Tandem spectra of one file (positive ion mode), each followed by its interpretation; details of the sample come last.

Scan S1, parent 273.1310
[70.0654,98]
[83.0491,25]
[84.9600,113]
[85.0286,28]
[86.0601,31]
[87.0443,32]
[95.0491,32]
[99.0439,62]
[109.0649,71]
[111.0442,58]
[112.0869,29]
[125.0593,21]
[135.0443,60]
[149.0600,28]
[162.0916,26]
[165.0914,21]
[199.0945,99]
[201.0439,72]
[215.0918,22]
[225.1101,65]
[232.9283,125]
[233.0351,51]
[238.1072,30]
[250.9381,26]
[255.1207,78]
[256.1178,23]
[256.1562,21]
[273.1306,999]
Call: Precursor loses H2O to 255.1207. Low-mass fragments fit 87.0443 C4H7O2+, 86.0601 C4H8NO+, 70.0654 C4H8N+. Observed at 0.6 min.

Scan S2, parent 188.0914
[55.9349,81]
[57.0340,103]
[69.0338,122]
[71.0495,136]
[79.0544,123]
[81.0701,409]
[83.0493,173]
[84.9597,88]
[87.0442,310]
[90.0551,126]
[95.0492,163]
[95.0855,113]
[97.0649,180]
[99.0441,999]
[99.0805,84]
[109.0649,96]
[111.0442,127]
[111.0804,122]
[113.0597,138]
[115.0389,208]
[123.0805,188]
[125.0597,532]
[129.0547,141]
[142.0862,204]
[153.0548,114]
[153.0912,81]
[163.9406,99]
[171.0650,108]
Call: [M+H]+ of C8H13NO4; best candidate, uncertain: 2-(4-oxopentanoylamino)propanoic acid, CC(=O)CCC(=O)NC(C)C(=O)O. Estimated probability 0.59. Observed at 0.6 min.
Ranked candidates for C8H13NO4 [M+H]+: 59% 2-(4-oxopentanoylamino)propanoic acid, CC(=O)CCC(=O)NC(C)C(=O)O; 41% something else
Annotated peaks: 57.0340: C3H5O+; 69.0338: C4H5O+; 71.0495: C4H7O+; 79.0544: C6H7+; 81.0701: C6H9+; 83.0493: C5H7O+; 87.0442: C4H7O2+; 90.0551: C3H8NO2+; 95.0492: C6H7O+; 95.0855: C7H11+; 97.0649: C6H9O+; 99.0441: C5H7O2+; 99.0805: C6H11O+; 109.0649: C7H9O+; 111.0442: C6H7O2+; 111.0804: C7H11O+; 113.0597: C6H9O2+; 115.0389: C5H7O3+; 125.0597: C7H9O2+; 129.0547: C6H9O3+; 142.0862: C7H12NO2+; 153.0548: C8H9O3+; 171.0650: C8H11O4+

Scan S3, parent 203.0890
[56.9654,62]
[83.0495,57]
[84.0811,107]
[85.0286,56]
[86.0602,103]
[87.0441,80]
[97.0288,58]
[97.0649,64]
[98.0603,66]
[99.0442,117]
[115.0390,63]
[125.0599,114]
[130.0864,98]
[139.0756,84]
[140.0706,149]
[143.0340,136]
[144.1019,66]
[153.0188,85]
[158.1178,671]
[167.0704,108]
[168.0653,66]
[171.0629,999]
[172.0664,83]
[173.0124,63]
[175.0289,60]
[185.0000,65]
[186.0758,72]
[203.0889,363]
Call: Precursor loses CH4O to 171.0629. Low-mass fragments fit 86.0602 C4H8NO+, 84.0811 C5H10N+. Observed at 0.5 min.

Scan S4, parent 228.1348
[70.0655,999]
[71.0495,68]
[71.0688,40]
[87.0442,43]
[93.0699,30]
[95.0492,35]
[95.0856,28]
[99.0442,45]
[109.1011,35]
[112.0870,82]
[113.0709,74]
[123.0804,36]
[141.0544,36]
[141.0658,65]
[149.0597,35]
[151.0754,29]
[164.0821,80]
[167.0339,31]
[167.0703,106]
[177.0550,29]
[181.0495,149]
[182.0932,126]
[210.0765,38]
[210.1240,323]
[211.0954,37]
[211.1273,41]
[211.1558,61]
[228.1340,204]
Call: Tentative composition C10H18N3O3+. The call may need more than this one scan. Estimated probability 0.54. Observed at 0.6 min.
Annotated peaks: 70.0655: C4H8N+; 71.0495: C4H7O+; 87.0442: C4H7O2+; 99.0442: C5H7O2+; 112.0870: C5H10N3+; 113.0709: C5H9N2O+; 141.0658: C6H9N2O2+; 164.0821: C8H10N3O+; 167.0703: C9H11O3+; 182.0932: C8H12N3O2+; 210.1240: C10H16N3O2+; 228.1340: precursor

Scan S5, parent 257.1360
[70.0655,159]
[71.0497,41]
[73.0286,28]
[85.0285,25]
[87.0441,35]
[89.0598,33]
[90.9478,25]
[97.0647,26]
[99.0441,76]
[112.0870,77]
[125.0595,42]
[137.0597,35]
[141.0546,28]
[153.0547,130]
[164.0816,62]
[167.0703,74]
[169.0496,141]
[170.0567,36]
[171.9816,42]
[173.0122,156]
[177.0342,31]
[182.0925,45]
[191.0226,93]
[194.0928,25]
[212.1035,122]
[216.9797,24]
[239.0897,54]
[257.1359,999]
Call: Low-mass fragments fit 89.0598 C4H9O2+, 87.0441 C4H7O2+, 73.0286 C3H5O2+, 70.0655 C4H8N+. Observed at 0.5 min.

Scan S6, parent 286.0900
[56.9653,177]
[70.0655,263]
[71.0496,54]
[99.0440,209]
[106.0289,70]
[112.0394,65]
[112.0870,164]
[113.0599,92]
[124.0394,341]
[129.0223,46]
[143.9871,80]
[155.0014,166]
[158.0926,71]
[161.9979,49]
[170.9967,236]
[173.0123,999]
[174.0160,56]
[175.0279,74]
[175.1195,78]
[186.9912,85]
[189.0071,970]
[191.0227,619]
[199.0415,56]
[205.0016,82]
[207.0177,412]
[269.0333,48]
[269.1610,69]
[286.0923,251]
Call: Tentative composition C12H16NO7+. This scan alone may not settle the call. Estimated probability 0.57. Observed at 0.5 min.
Ranked candidates for C12H15NO7 [M+H]+: 14% Buchananine, O=C(OCC1OC(O)C(O)C(O)C1O)c1cccnc1; 3% O=CC(O)C(O)C(O)C(O)COC(=O)c1ccncc1; 3% O=CC(O)C(O)C(O)C(O)COC(=O)c1cccnc1; 80% something else
Annotated peaks: 70.0655: C4H8N+; 71.0496: C4H7O+; 99.0440: C5H7O2+; 106.0289: C6H4NO+; 112.0394: C5H6NO2+; 113.0599: C6H9O2+; 124.0394: C6H6NO2+; 286.0923: precursor

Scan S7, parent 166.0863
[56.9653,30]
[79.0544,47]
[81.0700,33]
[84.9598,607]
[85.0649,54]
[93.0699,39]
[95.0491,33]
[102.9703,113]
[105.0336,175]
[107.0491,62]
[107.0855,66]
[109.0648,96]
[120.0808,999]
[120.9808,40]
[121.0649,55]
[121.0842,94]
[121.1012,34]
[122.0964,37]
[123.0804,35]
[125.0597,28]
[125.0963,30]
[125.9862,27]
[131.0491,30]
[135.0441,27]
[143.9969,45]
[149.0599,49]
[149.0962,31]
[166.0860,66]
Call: Likely Phenylalanine, NC(Cc1ccccc1)C(=O)O (C9H11NO2, [M+H]+). Estimated probability 0.80. Observed at 0.6 min.
Ranked candidates for C9H11NO2 [M+H]+: 80% Phenylalanine, NC(Cc1ccccc1)C(=O)O; 20% something else
Annotated peaks: 79.0544: C6H7+ (piece *c1ccccc1); 85.0649: C5H9O+; 105.0336: C7H5O+; 107.0491: C7H7O+; 107.0855: C8H11+; 109.0648: C7H9O+; 120.0808: C8H10N+ phenylalanine immonium; 121.0649: C8H9O+; 149.0599: C9H9O2+; 166.0860: precursor

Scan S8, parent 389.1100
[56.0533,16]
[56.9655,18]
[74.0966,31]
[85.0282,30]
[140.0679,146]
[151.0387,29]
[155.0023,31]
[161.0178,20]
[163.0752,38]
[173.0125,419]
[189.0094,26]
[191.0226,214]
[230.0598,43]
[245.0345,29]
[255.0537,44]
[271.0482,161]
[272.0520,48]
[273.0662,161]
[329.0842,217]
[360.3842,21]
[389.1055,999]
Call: Low-mass fragments fit 85.0282 C4H5O2+, 74.0966 C4H12N+. Observed at 0.5 min.

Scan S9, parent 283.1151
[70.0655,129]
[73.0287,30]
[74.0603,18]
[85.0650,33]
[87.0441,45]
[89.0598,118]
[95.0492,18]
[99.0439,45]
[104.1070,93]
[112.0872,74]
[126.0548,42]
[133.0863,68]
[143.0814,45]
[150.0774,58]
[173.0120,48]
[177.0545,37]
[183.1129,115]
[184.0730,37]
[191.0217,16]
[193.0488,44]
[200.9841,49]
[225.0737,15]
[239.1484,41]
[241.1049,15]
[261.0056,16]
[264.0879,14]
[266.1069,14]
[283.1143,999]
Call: Precursor loses C2H2O to 241.1049. Low-mass fragments fit 104.1070 C5H14NO+, 89.0598 C4H9O2+, 87.0441 C4H7O2+, 74.0603 C3H8NO+, 73.0287 C3H5O2+, 70.0655 C4H8N+. Observed at 0.5 min.

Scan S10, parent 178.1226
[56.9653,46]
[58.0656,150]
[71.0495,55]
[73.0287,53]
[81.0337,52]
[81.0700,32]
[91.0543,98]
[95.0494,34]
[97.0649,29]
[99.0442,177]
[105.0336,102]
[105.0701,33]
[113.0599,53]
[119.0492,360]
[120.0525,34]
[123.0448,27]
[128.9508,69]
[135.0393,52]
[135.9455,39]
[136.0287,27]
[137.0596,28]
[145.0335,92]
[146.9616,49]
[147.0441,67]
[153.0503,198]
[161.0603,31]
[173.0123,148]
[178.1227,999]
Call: Likely trimethyl(phenacyl)azanium, C[N+](C)(C)CC(=O)c1ccccc1 (C11H16NO, [M]+). Observed at 0.5 min.

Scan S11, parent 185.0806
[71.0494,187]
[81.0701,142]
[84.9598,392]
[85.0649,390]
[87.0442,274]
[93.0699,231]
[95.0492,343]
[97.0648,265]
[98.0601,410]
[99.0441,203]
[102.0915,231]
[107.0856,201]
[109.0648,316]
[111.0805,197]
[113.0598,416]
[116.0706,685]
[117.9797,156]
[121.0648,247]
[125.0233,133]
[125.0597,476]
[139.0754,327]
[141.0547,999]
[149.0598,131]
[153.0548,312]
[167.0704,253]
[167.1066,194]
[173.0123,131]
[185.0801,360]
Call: The ion is C9H13O4+. This scan alone may not settle the call. Estimated probability 0.96. Observed at 0.5 min.
Annotated peaks: 71.0494: C4H7O+; 81.0701: C6H9+; 85.0649: C5H9O+; 87.0442: C4H7O2+; 93.0699: C7H9+; 95.0492: C6H7O+; 97.0648: C6H9O+; 99.0441: C5H7O2+; 107.0856: C8H11+; 109.0648: C7H9O+; 111.0805: C7H11O+; 113.0598: C6H9O2+; 121.0648: C8H9O+; 125.0233: C6H5O3+; 125.0597: C7H9O2+; 139.0754: C8H11O2+; 141.0547: C7H9O3+; 149.0598: C9H9O2+; 153.0548: C8H9O3+; 167.0704: C9H11O3+; 185.0801: precursor

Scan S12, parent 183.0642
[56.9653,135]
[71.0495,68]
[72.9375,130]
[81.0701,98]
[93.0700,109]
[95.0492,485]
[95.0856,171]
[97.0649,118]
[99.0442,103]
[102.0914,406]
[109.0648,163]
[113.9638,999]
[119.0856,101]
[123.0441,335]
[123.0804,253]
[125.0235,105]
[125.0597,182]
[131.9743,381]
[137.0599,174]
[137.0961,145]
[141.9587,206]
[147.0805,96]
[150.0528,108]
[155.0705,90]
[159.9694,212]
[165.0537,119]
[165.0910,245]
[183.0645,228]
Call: Ion C9H11O4+, likely [M+H]+ of C9H10O4; structure open. Some main peaks are unassigned, so the spectrum may be mixed. Observed at 0.6 min.

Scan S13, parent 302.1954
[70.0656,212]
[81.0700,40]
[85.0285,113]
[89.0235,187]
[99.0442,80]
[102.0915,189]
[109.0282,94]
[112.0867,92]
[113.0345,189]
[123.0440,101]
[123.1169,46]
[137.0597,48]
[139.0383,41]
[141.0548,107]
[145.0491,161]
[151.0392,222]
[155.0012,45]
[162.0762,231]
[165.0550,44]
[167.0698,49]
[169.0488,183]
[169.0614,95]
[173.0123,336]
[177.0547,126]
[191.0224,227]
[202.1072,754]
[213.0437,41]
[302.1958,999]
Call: [M+H]+ of C15H27NO5; best candidate, uncertain: CC1(C)CC(OC(=O)CCC(=O)O)CC(C)(C)N1CCO. This scan alone may not settle the call. Estimated probability 0.60. Observed at 0.5 min.
Ranked candidates for C15H27NO5 [M+H]+: 60% CC1(C)CC(OC(=O)CCC(=O)O)CC(C)(C)N1CCO; 40% something else
Annotated peaks: 70.0656: C4H8N+; 81.0700: C6H9+; 85.0285: C4H5O2+; 89.0235: C3H5O3+; 99.0442: C5H7O2+; 102.0915: C5H12NO+; 109.0282: C6H5O2+; 123.0440: C7H7O2+; 123.1169: C9H15+; 137.0597: C8H9O2+; 139.0383: C7H7O3+; 141.0548: C7H9O3+; 145.0491: C6H9O4+; 151.0392: C8H7O3+; 162.0762: C6H12NO4+; 165.0550: C9H9O3+; 202.1072: C9H16NO4+; 302.1958: precursor

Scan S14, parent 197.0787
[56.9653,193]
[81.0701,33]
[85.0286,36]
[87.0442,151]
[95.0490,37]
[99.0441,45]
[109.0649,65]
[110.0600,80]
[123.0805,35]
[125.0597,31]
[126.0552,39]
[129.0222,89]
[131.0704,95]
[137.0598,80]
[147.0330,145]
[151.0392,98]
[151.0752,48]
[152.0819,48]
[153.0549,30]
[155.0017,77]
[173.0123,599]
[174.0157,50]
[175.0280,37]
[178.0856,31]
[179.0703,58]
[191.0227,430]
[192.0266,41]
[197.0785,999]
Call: Tentative composition C8H14NaO4+. This scan alone may not settle the call. Some main peaks are unassigned, so the spectrum may be mixed. Observed at 0.5 min.

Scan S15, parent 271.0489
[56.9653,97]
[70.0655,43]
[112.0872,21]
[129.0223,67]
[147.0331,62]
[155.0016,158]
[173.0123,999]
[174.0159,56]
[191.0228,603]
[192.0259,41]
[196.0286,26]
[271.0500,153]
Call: Likely metal adduct ion. Estimated probability 0.67. Observed at 0.5 min.

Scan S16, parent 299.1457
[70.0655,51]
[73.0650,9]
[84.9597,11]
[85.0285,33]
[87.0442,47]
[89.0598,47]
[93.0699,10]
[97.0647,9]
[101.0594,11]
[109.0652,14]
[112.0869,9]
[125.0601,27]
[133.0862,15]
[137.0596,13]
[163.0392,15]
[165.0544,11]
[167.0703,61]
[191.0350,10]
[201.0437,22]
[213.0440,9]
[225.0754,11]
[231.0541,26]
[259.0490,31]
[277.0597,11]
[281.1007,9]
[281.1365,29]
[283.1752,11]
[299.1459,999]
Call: Precursor loses H2O to 281.1365. Low-mass fragments fit 93.0699 C7H9+, 89.0598 C4H9O2+, 87.0442 C4H7O2+, 85.0285 C4H5O2+, 70.0655 C4H8N+. Observed at 0.6 min.

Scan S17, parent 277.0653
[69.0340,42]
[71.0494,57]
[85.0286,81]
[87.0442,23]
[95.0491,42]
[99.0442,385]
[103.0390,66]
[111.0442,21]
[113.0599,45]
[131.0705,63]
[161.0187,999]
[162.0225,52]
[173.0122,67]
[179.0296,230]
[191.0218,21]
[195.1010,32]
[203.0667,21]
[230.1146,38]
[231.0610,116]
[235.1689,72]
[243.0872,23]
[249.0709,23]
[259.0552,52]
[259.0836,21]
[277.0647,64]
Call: Precursor loses CH2O2 to 231.0610. Formula candidates: C9H13N2O8+, score 0.79; C11H18O4PS+, score 0.11. The first would be C9H12N2O8 as [M+H]+. If C9H13N2O8+: assigned ions: 259.0552 C9H11N2O7+, 231.0610 C8H11N2O6+, 179.0296 C4H7N2O6+, 161.0187 C4H5N2O5+, 131.0705 C6H11O3+, 113.0599 C6H9O2+, 103.0390 C4H7O3+, 99.0442 C5H7O2+, 95.0491 C6H7O+, 85.0286 C4H5O2+, 71.0494 C4H7O+, 69.0340 C4H5O+. Observed at 0.5 min.

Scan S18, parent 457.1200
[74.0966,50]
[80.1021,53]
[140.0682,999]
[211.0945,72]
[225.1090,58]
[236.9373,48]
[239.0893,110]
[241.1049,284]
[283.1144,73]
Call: Low-mass fragments fit 74.0966 C4H12N+. Formula candidates: C17H21N4O11+, score 0.26. Observed at 0.6 min.

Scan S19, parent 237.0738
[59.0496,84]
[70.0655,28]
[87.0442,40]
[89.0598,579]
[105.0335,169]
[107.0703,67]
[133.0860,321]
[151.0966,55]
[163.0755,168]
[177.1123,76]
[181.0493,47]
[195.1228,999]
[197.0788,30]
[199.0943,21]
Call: Low-mass fragments fit 107.0703 C4H11O3+, 89.0598 C4H9O2+, 59.0496 C3H7O+. Observed at 0.6 min.

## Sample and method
Organism or sample type: Homo sapiens
Mass spectrometer: Q Exactive
Sample: method: C18 reverse phase, positive ESI, Q Exactive; material: arm skin swab; extract: ethanol-water (9:1)
